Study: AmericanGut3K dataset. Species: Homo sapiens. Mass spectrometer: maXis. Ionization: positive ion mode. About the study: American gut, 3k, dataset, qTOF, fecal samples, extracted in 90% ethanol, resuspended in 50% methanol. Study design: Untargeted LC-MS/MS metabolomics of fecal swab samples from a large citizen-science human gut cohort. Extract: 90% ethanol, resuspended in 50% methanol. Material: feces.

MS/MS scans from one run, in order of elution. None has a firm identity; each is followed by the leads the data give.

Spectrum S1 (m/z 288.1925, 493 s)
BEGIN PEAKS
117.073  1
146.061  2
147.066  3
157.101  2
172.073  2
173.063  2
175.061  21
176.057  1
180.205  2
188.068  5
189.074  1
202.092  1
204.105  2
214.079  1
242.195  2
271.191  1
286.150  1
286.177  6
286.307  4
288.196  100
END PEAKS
By mass alone: 147.066 C7H7N4+. No formula scored well. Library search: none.

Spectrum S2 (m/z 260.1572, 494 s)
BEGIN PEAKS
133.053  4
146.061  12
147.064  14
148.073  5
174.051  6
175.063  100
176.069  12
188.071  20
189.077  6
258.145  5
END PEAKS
Reads as calcium adduct ion (CaC14H24N2+). Confidence 0.55.

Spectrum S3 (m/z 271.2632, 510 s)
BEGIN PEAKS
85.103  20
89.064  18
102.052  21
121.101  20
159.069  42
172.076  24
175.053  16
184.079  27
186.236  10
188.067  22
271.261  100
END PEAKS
Ion formula probably C17H35O2+. A better scan would help confirm this.

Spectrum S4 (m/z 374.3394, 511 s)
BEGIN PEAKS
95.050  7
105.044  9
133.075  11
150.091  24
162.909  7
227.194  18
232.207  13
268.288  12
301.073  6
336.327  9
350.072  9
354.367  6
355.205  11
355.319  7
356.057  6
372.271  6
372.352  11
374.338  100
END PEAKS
Ion formula probably C23H45NNaO+. This ion alone may not settle the call.

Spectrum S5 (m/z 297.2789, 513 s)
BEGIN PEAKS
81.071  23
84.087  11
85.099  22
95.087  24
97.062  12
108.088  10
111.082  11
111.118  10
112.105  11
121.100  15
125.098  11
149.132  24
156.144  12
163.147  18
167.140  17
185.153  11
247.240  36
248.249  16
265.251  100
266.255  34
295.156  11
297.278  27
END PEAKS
Likely formula C19H36O2 ([M+H]+, ion C19H37O2+).

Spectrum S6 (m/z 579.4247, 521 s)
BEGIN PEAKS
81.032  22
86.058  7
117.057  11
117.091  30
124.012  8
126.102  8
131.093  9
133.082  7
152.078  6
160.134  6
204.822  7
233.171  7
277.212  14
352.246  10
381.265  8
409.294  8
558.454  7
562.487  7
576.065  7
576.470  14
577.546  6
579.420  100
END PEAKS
By mass alone: 126.102 C6H12N3+, 117.091 C6H13O2+. No formula scored well. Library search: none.

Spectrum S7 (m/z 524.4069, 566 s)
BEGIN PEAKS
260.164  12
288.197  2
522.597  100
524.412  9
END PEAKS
Ion formula probably C27H59NO6P+. Much of the strong signal is not assigned to this ion.

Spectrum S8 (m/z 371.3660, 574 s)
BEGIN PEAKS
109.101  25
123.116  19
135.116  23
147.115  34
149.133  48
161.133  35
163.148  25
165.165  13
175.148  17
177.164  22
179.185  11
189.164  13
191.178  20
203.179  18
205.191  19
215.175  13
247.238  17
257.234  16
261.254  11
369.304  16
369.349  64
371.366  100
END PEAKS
The ion is C27H47+.

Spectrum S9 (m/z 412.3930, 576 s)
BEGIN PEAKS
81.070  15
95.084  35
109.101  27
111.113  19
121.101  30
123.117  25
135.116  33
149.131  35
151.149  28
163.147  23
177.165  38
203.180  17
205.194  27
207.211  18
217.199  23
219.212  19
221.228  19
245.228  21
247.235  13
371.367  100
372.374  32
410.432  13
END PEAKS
Ion formula probably C29H50N+. Confidence 0.50.
Assigned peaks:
- 81.070: C6H9+
- 109.101: C8H13+
- 121.101: C9H13+
- 123.117: C9H15+
- 149.131: C11H17+
- 151.149: C11H19+
- 163.147: C12H19+
- 203.180: C15H23+
- 205.194: C15H25+
- 207.211: C15H27+
- 371.367: C27H47+ loss of C2H3N
- 372.374: C27H48+•

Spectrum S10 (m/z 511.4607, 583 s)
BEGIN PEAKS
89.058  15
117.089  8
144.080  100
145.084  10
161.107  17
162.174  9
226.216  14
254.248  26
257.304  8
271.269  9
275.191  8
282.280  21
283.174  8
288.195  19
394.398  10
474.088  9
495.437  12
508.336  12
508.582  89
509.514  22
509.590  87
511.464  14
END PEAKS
The ion is C34H59N2O+. A better scan would help confirm this. Much of the strong signal is not assigned to this ion.

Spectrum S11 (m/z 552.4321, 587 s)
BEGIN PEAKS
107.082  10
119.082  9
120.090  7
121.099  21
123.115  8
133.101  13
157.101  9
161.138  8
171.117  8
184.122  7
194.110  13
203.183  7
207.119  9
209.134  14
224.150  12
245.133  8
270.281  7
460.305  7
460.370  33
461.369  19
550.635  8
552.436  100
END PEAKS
Precursor loses C3H9NO2 to 461.369. By mass alone: 171.117 C13H15+, 157.101 C12H13+, 133.101 C10H13+, 119.082 C4H11N2O2+. No formula scored well. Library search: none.
